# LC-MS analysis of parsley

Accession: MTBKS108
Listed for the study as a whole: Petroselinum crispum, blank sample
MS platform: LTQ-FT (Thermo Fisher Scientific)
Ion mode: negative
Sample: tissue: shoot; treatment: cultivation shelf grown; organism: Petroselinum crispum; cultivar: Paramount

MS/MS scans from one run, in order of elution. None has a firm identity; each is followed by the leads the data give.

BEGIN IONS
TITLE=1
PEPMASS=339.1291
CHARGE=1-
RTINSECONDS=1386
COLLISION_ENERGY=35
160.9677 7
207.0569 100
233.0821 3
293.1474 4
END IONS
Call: The ion is C13H23O10-. A better scan would help confirm this. Much of the strong signal is not assigned to this ion.

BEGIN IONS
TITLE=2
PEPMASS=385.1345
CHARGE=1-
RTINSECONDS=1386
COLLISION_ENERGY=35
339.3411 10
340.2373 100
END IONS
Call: The ion is C14H25O12-. This ion alone may not settle the call. Much of the strong signal is not assigned to this ion.

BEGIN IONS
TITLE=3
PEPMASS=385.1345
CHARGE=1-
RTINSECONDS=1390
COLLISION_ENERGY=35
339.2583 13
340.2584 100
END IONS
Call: The ion is C14H25O12-. This ion alone may not settle the call. Much of the strong signal is not assigned to this ion.

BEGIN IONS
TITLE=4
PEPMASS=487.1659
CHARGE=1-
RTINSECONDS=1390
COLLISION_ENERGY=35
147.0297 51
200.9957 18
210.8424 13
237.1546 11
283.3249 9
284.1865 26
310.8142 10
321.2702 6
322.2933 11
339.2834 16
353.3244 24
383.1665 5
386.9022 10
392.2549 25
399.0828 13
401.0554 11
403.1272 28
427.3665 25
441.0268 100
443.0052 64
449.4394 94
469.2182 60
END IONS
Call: Best ion formula, uncertain: C18H31O15-. A better scan would help confirm this. Much of the strong signal is not assigned to this ion.

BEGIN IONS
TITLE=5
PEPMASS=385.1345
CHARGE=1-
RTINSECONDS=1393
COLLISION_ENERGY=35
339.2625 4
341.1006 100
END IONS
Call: Best ion formula, uncertain: C14H25O12-. This ion alone may not settle the call. Much of the strong signal is not assigned to this ion.

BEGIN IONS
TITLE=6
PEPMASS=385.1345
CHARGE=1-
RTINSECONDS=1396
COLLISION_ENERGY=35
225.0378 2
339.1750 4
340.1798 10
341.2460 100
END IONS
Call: Best ion formula, uncertain: C14H25O12-. This ion alone may not settle the call. Much of the strong signal is not assigned to this ion.

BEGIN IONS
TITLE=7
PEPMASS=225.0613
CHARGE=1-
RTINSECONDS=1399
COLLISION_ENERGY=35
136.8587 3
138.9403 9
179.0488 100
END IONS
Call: The ion is C7H13O8-. A better scan would help confirm this. Much of the strong signal is not assigned to this ion.

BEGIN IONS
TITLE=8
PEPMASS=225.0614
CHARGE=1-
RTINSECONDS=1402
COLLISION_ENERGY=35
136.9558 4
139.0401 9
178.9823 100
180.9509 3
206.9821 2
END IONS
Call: The ion is C7H13O8-. A better scan would help confirm this. Much of the strong signal is not assigned to this ion.

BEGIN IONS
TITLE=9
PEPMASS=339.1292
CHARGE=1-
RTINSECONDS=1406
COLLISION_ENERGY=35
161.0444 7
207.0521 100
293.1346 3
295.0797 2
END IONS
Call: Likely formula C13H24O10 ([M-H]-, ion C13H23O10-). Likely class: Organooxygen compounds. A better scan would help confirm this.
Peak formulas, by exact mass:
207.0521 = C7H11O7-

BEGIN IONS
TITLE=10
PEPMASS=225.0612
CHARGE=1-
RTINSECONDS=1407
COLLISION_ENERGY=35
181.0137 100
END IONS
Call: The ion is C7H13O8-. A better scan would help confirm this. Much of the strong signal is not assigned to this ion.

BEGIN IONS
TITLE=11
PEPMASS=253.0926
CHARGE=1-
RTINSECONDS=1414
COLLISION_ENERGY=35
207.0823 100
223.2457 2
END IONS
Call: Best ion formula, uncertain: C9H17O8-. Much of the strong signal is not assigned to this ion.

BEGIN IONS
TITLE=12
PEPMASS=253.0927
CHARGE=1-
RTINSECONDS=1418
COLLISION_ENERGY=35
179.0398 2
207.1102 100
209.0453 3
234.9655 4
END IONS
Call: Best ion formula, uncertain: C9H17O8-. Much of the strong signal is not assigned to this ion.

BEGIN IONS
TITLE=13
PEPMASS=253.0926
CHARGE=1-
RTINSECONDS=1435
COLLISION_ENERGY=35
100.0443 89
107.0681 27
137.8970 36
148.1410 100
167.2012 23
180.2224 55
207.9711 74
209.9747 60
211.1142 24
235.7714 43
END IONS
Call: Best ion formula, uncertain: C9H17O8-. Much of the strong signal is not assigned to this ion.

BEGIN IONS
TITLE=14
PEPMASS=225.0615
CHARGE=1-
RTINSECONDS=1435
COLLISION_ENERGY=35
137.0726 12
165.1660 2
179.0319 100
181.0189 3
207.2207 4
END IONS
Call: Best ion formula, uncertain: C7H13O8-. A better scan would help confirm this. Much of the strong signal is not assigned to this ion.

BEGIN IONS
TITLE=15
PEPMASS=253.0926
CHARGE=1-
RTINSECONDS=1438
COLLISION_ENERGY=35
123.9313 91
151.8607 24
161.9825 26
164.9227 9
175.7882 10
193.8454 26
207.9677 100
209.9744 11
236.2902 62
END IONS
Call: Best ion formula, uncertain: C9H17O8-. Much of the strong signal is not assigned to this ion.

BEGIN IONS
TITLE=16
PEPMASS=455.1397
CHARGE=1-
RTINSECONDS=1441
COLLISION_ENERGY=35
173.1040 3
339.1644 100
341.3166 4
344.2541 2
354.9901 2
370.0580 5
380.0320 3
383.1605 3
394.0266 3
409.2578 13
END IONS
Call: Tentative formulas, best first: C22H23N4O5S-, score 0.14.

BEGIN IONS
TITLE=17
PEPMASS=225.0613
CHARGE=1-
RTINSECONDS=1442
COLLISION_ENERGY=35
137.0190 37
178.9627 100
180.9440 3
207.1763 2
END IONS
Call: Best ion formula, uncertain: C7H13O8-. A better scan would help confirm this. Much of the strong signal is not assigned to this ion.

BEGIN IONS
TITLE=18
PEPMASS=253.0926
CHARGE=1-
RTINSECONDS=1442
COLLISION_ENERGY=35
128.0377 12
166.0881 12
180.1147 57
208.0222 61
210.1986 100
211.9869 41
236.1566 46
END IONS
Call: Best ion formula, uncertain: C9H17O8-. Much of the strong signal is not assigned to this ion.

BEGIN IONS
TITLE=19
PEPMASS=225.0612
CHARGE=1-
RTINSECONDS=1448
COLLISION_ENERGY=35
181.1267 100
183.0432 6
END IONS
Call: Best ion formula, uncertain: C7H13O8-. A better scan would help confirm this. Much of the strong signal is not assigned to this ion.

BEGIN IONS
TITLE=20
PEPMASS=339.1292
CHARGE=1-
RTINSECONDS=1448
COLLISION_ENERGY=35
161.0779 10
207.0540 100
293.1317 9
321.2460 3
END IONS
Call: The ion is C13H23O10-. A better scan would help confirm this. Much of the strong signal is not assigned to this ion.

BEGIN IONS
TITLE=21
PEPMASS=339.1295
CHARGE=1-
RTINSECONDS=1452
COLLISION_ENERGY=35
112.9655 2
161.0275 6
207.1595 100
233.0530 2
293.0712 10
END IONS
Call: Likely formula C13H24O10 ([M-H]-, ion C13H23O10-). Likely class: Organooxygen compounds. A better scan would help confirm this.
Peak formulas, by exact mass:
207.1595 = C10H23O4-

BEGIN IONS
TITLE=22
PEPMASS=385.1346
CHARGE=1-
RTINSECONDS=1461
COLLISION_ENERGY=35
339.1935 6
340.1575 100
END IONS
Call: Best ion formula, uncertain: C14H25O12-. This ion alone may not settle the call. Much of the strong signal is not assigned to this ion.
